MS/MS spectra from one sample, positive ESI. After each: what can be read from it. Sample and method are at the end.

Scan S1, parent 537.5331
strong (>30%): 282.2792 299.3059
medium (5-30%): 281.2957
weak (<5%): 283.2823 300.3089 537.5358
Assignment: Tentatively N-[2-(hexadecanoylamino)ethyl]hexadecanamide, CCCCCCCCCCCCCCCC(=O)NCCNC(=O)CCCCCCCCCCCCCCC or a related isomer (C34H68N2O2, [M+H]+). Likely class: Fatty Acyls. Elutes at 57.2 min.
Assigned peaks: 281.2957 C18H37N2+ | 282.2792 C18H36NO+ | 299.3059 C18H39N2O+ | 537.5358 C34H69N2O2+ (precursor)
Chance of each structure for C34H68N2O2 [M+H]+: N-[2-(hexadecanoylamino)ethyl]hexadecanamide, CCCCCCCCCCCCCCCC(=O)NCCNC(=O)CCCCCCCCCCCCCCC: 0.68 | other: 0.32

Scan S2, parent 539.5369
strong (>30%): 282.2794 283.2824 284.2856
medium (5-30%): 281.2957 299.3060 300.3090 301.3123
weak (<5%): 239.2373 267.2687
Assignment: Tentative composition C34H69N2O2+. What was isolated is the M+2 isotope of that ion. Elutes at 57.3 min.

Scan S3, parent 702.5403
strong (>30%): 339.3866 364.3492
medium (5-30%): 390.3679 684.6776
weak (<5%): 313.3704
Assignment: Ion formula C39H77NO7P+; adduct and structure open. This scan alone may not settle the call. Some main peaks are unassigned, so the spectrum may be mixed. Elutes at 57.4 min.

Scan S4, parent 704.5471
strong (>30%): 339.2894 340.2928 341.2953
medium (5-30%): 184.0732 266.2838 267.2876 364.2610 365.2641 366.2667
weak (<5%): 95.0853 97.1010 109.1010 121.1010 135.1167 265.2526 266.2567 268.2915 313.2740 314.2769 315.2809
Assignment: Tentative composition C39H77NO7P+. Likely class: Glycerophospholipids. What was isolated is the M+2 isotope of that ion. Elutes at 57.5 min.

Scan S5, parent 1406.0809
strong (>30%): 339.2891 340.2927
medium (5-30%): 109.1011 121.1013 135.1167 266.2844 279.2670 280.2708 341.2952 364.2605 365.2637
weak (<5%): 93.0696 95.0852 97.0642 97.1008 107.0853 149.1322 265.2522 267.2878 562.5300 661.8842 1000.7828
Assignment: By mass alone: 135.1167 C10H15+, 121.1013 C9H13+, 109.1011 C8H13+. Elutes at 57.6 min.

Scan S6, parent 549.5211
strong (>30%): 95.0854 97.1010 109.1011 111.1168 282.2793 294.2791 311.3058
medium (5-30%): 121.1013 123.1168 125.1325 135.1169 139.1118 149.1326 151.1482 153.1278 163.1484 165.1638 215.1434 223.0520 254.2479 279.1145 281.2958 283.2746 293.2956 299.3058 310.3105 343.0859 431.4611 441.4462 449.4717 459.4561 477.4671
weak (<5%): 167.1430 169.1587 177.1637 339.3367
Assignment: By mass alone: 165.1638 C12H21+, 163.1484 C12H19+, 153.1278 C10H17O+, 151.1482 C11H19+, 149.1326 C11H17+, 139.1118 C9H15O+, 135.1169 C10H15+, 125.1325 C9H17+, 123.1168 C9H15+, 121.1013 C9H13+, 111.1168 C8H15+, 109.1011 C8H13+, 97.1010 C7H13+, 95.0854 C7H11+. Elutes at 57.7 min.

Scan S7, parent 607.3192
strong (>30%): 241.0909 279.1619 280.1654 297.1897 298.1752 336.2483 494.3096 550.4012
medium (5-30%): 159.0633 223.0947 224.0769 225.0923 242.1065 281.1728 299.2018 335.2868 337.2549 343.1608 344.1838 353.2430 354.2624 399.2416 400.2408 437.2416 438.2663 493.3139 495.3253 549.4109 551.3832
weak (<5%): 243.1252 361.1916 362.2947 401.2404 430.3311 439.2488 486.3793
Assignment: Tentative composition C33H51O6P2+. What was isolated is the M+2 isotope of that ion. Elutes at 57.8 min.

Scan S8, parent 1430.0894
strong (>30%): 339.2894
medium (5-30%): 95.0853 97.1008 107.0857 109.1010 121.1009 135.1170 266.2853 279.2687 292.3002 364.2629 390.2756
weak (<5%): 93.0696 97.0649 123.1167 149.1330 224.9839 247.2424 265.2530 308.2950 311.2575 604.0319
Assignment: By mass alone: 135.1170 C10H15+, 121.1009 C9H13+, 109.1010 C8H13+, 107.0857 C8H11+, 97.1008 C7H13+, 95.0853 C7H11+. Elutes at 57.8 min.

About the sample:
Sample origin: Homo sapiens
Acquired on: LTQ Orbitrap Velos
Method: lipidomics, positive mode
Treatment: MERS-CoV expressing RFP infection
Time: 18 hours
Material: Calu-3 2B4 cells
Title: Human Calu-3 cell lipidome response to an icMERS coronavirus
